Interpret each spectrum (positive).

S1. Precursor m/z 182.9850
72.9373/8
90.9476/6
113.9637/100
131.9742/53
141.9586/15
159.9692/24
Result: Likely inorganic or metal-containing ion. Confidence 0.80. RT 5.7 min.

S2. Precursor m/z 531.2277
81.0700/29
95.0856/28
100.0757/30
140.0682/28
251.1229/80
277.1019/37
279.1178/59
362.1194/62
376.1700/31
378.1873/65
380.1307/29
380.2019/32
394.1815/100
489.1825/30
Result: Mass differences fit C3H6 to 489.1825. By mass alone: 95.0856 C7H11+, 81.0700 C6H9+. RT 5.5 min.

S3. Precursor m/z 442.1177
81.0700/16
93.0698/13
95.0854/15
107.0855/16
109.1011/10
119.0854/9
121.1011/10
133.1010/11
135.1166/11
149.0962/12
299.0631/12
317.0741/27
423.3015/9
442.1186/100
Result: [M+Na]+ of C20H19F2N3O5; best candidate, uncertain: Dolutegravir, CC1CCOC2Cn3cc(C(=O)NCc4ccc(F)cc4F)c(=O)c(O)c3C(=O)N12. Likely class: Pyridines and derivatives. A better scan would help confirm this. Confidence 0.62. RT 5.3 min.
Candidates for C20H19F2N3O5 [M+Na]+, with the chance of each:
0.62 Dolutegravir, CC1CCOC2Cn3cc(C(=O)NCc4ccc(F)cc4F)c(=O)c(O)c3C(=O)N12
0.38 not listed
Peak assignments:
81.0700: C6H9+
93.0698: C7H9+
95.0854: C7H11+
107.0855: C8H11+
109.1011: C8H13+
119.0854: C9H11+
121.1011: C9H13+
133.1010: C10H13+
135.1166: C10H15+
442.1186: precursor

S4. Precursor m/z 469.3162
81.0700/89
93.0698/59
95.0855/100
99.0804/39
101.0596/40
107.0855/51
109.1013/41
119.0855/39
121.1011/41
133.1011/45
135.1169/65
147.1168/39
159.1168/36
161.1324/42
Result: Formula candidates: C26H45O7+ 0.59. If right, neutral C26H44O7, [M+H]+. Under C26H45O7+: main product ions: 161.1324 C12H17+, 159.1168 C12H15+, 147.1168 C11H15+, 135.1169 C10H15+, 133.1011 C10H13+, 121.1011 C9H13+, 119.0855 C9H11+, 109.1013 C8H13+, 107.0855 C8H11+, 101.0596 C5H9O2+, 99.0804 C6H11O+, 95.0855 C7H11+, 93.0698 C7H9+, 81.0700 C6H9+. RT 5.3 min.

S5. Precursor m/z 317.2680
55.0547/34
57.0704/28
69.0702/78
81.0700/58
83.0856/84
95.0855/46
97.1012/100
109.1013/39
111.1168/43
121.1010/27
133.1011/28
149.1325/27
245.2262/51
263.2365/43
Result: [M+H]+ of C18H36O4; probably 9,10-Dihydroxystearic acid, CCCCCCCCC(O)C(O)CCCCCCCC(=O)O or a near isomer. Confidence 0.84. RT 5.7 min.
Peak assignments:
55.0547: C4H7+
57.0704: C4H9+
69.0702: C5H9+
81.0700: C6H9+
83.0856: C6H11+
95.0855: C7H11+
97.1012: C7H13+
109.1013: C8H13+
111.1168: C8H15+
121.1010: C9H13+
133.1011: C10H13+
149.1325: C11H17+
245.2262: C18H29+
263.2365: C18H31O+

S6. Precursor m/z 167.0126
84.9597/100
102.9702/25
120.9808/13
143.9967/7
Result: Likely inorganic or metal-containing ion. Confidence 0.80. RT 5.2 min.

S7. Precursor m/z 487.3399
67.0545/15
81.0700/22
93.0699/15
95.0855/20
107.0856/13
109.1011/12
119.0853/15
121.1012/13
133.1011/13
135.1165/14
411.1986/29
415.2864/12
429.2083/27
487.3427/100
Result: By mass alone: 135.1165 C10H15+, 133.1011 C10H13+, 121.1012 C9H13+, 119.0853 C9H11+, 109.1011 C8H13+, 107.0856 C8H11+, 95.0855 C7H11+, 93.0699 C7H9+, 81.0700 C6H9+, 67.0545 C5H7+. RT 5.7 min.

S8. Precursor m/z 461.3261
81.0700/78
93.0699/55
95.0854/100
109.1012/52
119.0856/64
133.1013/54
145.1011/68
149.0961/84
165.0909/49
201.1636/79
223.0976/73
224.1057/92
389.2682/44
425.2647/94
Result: Tentative composition C28H45O5+. Confidence 0.58. RT 5.6 min.
Peak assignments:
81.0700: C6H9+
93.0699: C7H9+
95.0854: C7H11+
109.1012: C8H13+
119.0856: C9H11+
133.1013: C10H13+
145.1011: C11H13+
149.0961: C10H13O+
165.0909: C10H13O2+
201.1636: C15H21+
223.0976: C12H15O4+
389.2682: C24H37O4+

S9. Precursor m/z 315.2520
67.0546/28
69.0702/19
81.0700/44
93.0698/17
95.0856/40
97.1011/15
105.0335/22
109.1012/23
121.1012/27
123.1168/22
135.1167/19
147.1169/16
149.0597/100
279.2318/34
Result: The ion is C18H35O4+. Confidence 1.00. RT 5.6 min.
Peak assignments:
67.0546: C5H7+
69.0702: C5H9+
81.0700: C6H9+
93.0698: C7H9+
95.0856: C7H11+
97.1011: C7H13+
105.0335: C7H5O+
109.1012: C8H13+
121.1012: C9H13+
123.1168: C9H15+
135.1167: C10H15+
147.1169: C11H15+
279.2318: C18H31O2+

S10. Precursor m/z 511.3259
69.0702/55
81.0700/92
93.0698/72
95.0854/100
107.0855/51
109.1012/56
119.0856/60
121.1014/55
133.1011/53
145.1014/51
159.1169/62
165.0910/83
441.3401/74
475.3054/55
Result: Ion C28H47O8+, likely [M+H]+ of C28H46O8; structure open. Confidence 0.81. RT 5.6 min.
Peak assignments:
69.0702: C5H9+
81.0700: C6H9+
93.0698: C7H9+
95.0854: C7H11+
107.0855: C8H11+
109.1012: C8H13+
119.0856: C9H11+
121.1014: C9H13+
133.1011: C10H13+
145.1014: C11H13+
159.1169: C12H15+
165.0910: C10H13O2+
475.3054: C28H43O6+

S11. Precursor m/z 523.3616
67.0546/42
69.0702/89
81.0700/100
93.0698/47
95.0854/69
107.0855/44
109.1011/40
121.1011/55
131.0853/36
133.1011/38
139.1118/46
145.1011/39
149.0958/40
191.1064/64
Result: Tentative composition C30H51O7+. Confidence 0.70. RT 5.5 min.
Peak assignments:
67.0546: C5H7+
69.0702: C5H9+
81.0700: C6H9+
93.0698: C7H9+
95.0854: C7H11+
107.0855: C8H11+
109.1011: C8H13+
121.1011: C9H13+
131.0853: C10H11+
133.1011: C10H13+
139.1118: C9H15O+
145.1011: C11H13+
149.0958: C10H13O+
191.1064: C12H15O2+

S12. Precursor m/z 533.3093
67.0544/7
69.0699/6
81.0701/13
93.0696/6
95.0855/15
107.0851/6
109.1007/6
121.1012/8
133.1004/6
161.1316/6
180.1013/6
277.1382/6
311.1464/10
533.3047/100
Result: Ion C28H46NaO8+, likely [M+Na]+ of C28H46O8; structure open. This ion alone may not settle the call. Confidence 0.72. RT 5.4 min.
Peak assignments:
67.0544: C5H7+
69.0699: C5H9+
81.0701: C6H9+
93.0696: C7H9+
95.0855: C7H11+
107.0851: C8H11+
109.1007: C8H13+
121.1012: C9H13+
133.1004: C10H13+
161.1316: C12H17+
311.1464: C14H24NaO6+
533.3047: precursor

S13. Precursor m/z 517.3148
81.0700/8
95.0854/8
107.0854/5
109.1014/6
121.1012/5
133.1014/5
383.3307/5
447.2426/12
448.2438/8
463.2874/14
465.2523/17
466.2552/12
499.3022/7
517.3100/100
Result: By mass alone: 133.1014 C10H13+, 121.1012 C9H13+, 109.1014 C8H13+, 107.0854 C8H11+, 95.0854 C7H11+, 81.0700 C6H9+. RT 5.2 min.

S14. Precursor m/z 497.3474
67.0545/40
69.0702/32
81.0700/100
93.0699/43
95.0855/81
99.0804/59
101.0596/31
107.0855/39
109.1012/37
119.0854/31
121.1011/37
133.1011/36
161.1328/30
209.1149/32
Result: Formula candidates: C28H49O7+ 0.66. If right, neutral C28H48O7, [M+H]+. Under C28H49O7+: main product ions: 161.1328 C12H17+, 133.1011 C10H13+, 121.1011 C9H13+, 119.0854 C9H11+, 109.1012 C8H13+, 107.0855 C8H11+, 101.0596 C5H9O2+, 99.0804 C6H11O+, 95.0855 C7H11+, 93.0699 C7H9+, 81.0700 C6H9+, 69.0702 C5H9+, 67.0545 C5H7+. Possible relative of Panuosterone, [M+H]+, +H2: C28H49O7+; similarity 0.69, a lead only. RT 5.7 min.

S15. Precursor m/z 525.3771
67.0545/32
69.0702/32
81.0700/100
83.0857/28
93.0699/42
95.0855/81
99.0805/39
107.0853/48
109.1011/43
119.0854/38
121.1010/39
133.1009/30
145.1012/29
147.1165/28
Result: Tentative composition C30H53O7+. Confidence 0.74. RT 5.8 min.
Candidates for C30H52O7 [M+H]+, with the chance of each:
0.10 Cubensic acid, CCC(C)CC(C=C(C)C(O)C(C)C=CC(O)C(C)C=CC(O)C(C)C=C(C)C(O)C(C)C(=O)O)CO
0.90 not listed
Peak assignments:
67.0545: C5H7+
69.0702: C5H9+
81.0700: C6H9+
83.0857: C6H11+
93.0699: C7H9+
95.0855: C7H11+
99.0805: C6H11O+
107.0853: C8H11+
109.1011: C8H13+
119.0854: C9H11+
121.1010: C9H13+
133.1009: C10H13+
145.1012: C11H13+
147.1165: C11H15+

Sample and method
Source: Homo sapiens
Mass spectrometer: Q Exactive
Material: stool
Treatment: stored dry (no buffer)
Method: C18 RP UHPLC positive, Q Exactive
Project: Neurogerm Core buffer-stored samples.
Tags: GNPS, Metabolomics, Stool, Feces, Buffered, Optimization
